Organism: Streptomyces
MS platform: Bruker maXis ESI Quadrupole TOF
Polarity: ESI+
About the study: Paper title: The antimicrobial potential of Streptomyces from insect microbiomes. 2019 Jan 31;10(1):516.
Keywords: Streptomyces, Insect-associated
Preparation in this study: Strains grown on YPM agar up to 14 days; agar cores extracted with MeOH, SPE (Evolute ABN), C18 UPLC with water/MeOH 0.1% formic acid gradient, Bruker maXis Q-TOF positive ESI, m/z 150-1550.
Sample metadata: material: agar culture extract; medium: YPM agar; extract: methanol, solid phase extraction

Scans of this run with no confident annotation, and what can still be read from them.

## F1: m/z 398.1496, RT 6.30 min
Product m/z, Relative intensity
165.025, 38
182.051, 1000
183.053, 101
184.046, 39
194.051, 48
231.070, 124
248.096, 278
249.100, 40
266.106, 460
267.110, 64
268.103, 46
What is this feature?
[M+H]+ of C16H23N5O5S; best candidate, uncertain: 2-Methylthioribosyl-trans-zeatin, CSc1nc(NCC=C(C)CO)c2ncn(C3OC(CO)C(O)C3O)c2n1.
Candidates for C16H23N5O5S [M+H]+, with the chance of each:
2-Methylthioribosyl-trans-zeatin, CSc1nc(NCC=C(C)CO)c2ncn(C3OC(CO)C(O)C3O)c2n1: 0.68
other: 0.32

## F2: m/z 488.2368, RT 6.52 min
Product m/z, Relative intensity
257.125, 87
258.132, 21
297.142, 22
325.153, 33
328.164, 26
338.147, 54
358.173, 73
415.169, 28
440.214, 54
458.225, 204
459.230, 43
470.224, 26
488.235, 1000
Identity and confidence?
Candidate ion formulas, none certain: C19H38NO13+, score 0.19.

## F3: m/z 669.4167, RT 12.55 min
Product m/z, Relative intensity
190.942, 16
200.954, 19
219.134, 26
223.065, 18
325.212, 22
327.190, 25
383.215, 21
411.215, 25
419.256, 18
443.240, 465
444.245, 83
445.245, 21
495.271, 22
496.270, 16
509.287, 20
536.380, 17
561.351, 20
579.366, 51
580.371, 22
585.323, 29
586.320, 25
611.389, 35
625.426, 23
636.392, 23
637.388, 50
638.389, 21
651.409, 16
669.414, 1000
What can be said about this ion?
Candidate ion formulas, none certain: C31H61N2O13+, score 0.12.

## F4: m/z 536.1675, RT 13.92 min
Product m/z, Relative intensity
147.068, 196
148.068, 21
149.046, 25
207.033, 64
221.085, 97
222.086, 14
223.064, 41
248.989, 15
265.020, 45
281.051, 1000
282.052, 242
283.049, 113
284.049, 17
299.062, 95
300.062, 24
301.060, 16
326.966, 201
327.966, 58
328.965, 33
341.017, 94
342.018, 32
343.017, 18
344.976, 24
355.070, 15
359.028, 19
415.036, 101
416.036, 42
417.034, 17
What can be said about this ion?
Likely siloxane background ion.

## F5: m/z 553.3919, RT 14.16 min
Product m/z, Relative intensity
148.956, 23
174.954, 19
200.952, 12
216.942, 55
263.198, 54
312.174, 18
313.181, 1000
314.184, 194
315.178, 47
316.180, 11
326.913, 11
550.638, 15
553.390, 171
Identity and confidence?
C30H58NaO5S+; most likely C30H58O5S as [M+Na]+. No structure assigned.
Candidates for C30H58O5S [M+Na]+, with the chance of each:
Didodecyl 3,3'-sulphinylbispropionate, CCCCCCCCCCCCOC(=O)CC[S+]([O-])CCC(=O)OCCCCCCCCCCCC: 0.37
other: 0.63
